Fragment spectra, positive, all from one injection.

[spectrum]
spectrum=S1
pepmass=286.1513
70.066 45 <C4H8N+>
84.046 13
98.059 22
112.087 65 <C5H10N3+ (C6H10N2O4 lost)>
115.087 19 <C5H11N2O+ (C6H9N3O3 lost)>
136.076 15 <C8H10NO+ (C3H10N4O3 lost)>
138.093 8
139.047 14
140.081 31
145.095 18
153.101 23 <C6H11N5+•>
154.086 61 <C8H12NO2+ (C3H8N4O2 lost)>
157.108 31
163.089 6
181.098 65 <C9H13N2O2+ (C2H7N3O2 lost)>
182.102 8
183.115 8
198.124 7 <C9H16N3O2+ (C2H4N2O2 lost)>
199.109 92 <C9H15N2O3+ (C2H5N3O lost)>
200.114 8
206.093 7 <C10H12N3O2+ (CH8N2O2 lost)>
209.095 14
227.102 23 <C8H13N5O3+•>
241.129 60 <C10H17N4O3+ (CH3NO lost)>
258.155 100
259.158 14
269.125 11 <C11H17N4O4+ (NH3 lost)>
286.152 17 <C11H20N5O4+ precursor>
-> Composition C11H20N5O4+; not identified further. Class: Carboxylic acids and derivatives. RT 0.5 min.
Possible structures for C11H19N5O4 [M+H]+ (probability): cyclo(L-arginyl-glutamyl), N=C(N)NCCCC1NC(=O)C(CCC(=O)O)NC1=O: 26%; other: 74%

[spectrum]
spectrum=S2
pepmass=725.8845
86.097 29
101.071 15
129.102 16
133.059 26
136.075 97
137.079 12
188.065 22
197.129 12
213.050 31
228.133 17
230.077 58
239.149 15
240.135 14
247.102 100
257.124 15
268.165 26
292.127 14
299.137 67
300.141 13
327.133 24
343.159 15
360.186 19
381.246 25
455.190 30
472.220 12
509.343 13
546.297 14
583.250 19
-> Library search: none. No confident formula. By mass alone: 101.071 C4H9N2O+, 86.097 C5H12N+. Commonly read as 86.097 (leucine or isoleucine immonium), though other structures fit. RT 3.6 min.

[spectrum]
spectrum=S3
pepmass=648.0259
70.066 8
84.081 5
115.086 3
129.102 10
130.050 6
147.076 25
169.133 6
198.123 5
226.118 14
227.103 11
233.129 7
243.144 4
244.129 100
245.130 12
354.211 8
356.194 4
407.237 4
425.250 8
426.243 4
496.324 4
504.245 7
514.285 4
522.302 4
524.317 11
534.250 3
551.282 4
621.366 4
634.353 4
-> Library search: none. No confident formula. By mass alone: 147.076 C5H11N2O3+, 130.050 C5H8NO3+, 84.081 C5H10N+, 70.066 C4H8N+. RT 3.6 min.

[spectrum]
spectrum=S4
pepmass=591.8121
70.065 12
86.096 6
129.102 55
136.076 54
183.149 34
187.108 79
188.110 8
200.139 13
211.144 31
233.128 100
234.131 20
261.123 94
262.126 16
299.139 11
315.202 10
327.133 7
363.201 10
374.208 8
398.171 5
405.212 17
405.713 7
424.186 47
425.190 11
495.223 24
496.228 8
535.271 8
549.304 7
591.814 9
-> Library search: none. No confident formula. By mass alone: 86.096 C5H12N+, 70.065 C4H8N+. RT 3.7 min.

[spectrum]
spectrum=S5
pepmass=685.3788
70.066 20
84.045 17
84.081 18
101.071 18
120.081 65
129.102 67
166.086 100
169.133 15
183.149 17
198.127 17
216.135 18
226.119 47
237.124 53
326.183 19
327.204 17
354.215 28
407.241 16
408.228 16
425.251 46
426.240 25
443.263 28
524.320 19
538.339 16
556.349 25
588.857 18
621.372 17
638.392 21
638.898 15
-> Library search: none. No confident formula. By mass alone: 120.081 C8H10N+, 101.071 C4H9N2O+, 84.081 C5H10N+, 84.045 C4H6NO+, 70.066 C4H8N+. Commonly read as 120.081 (phenylalanine immonium), 84.081 (lysine or pipecolate immonium), 84.045 (glutamate or glutamine fragment), though other structures fit. RT 4.1 min.

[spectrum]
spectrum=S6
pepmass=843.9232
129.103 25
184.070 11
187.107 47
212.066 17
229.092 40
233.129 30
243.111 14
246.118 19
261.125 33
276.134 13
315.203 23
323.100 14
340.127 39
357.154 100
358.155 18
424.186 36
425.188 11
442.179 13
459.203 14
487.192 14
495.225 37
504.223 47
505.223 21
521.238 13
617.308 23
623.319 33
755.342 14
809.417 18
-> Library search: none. No confident formula. By mass alone: 129.103 C6H13N2O+. RT 4.1 min.

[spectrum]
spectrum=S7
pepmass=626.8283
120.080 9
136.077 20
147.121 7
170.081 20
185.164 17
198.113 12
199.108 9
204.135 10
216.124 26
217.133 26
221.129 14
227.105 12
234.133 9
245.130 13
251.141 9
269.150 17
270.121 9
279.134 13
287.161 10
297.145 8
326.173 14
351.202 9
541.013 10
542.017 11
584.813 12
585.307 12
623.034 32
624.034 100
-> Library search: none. No confident formula. By mass alone: 120.080 C8H10N+. RT 4.2 min.

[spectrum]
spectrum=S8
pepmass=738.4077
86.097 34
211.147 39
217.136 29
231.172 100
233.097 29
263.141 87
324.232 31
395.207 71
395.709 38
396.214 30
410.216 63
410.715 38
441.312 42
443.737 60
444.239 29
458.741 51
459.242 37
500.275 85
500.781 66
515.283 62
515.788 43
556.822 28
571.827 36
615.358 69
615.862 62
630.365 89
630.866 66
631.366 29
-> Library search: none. No confident formula. By mass alone: 86.097 C5H12N+. Commonly read as 86.097 (leucine or isoleucine immonium), though other structures fit. RT 4.4 min.

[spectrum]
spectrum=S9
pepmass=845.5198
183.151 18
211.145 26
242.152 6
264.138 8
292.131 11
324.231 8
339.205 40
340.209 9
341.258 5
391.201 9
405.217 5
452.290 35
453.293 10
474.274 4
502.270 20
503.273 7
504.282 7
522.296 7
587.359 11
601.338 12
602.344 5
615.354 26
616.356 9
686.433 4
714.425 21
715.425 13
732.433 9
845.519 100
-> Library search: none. No confident formula. RT 4.5 min.

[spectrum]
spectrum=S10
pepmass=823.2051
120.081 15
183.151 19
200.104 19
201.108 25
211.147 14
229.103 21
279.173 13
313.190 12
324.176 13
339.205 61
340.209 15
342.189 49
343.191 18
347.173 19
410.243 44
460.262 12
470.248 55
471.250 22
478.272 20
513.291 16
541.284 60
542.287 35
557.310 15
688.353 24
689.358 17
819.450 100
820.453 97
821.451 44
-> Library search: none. No confident formula. By mass alone: 120.081 C8H10N+. Commonly read as 120.081 (phenylalanine immonium), though other structures fit. RT 4.6 min.

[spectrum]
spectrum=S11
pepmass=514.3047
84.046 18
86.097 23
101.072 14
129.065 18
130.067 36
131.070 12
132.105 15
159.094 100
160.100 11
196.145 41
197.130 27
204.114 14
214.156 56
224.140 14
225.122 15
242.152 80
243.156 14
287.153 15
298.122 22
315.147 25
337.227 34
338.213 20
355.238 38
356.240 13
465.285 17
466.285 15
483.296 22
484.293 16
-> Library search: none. No confident formula. Precursor loses CH2O to 484.293. By mass alone: 129.065 C5H9N2O2+, 101.072 C4H9N2O+, 86.097 C5H12N+. Commonly read as 86.097 (leucine or isoleucine immonium), though other structures fit. RT 4.6 min.

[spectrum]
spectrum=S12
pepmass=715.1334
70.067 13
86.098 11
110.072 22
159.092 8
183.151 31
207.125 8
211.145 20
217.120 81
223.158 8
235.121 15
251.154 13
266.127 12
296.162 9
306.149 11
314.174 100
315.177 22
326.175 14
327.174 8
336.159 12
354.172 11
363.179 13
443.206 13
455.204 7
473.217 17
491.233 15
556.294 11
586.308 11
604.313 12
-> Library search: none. No confident formula. By mass alone: 159.092 C10H11N2+. RT 4.7 min.

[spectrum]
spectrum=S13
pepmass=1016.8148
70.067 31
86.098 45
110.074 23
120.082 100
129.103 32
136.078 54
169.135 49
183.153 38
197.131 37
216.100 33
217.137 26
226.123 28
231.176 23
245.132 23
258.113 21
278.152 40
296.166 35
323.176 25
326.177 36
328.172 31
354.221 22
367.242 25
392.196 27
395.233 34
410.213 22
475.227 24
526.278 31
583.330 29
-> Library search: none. No confident formula. By mass alone: 129.103 C6H13N2O+, 120.082 C8H10N+. Commonly read as 120.082 (phenylalanine immonium), though other structures fit. RT 5.3 min.

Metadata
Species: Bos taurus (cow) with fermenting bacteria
Mass spectrometer: maXis
Sample metadata: extract: ethanol-water (19:1); method: C18 reverse phase, positive ESI, maXis Impact; material: yogurt; brand: Kroger
Study: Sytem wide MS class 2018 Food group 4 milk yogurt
Keywords: yogurt, milk, food, GFOP
Accession: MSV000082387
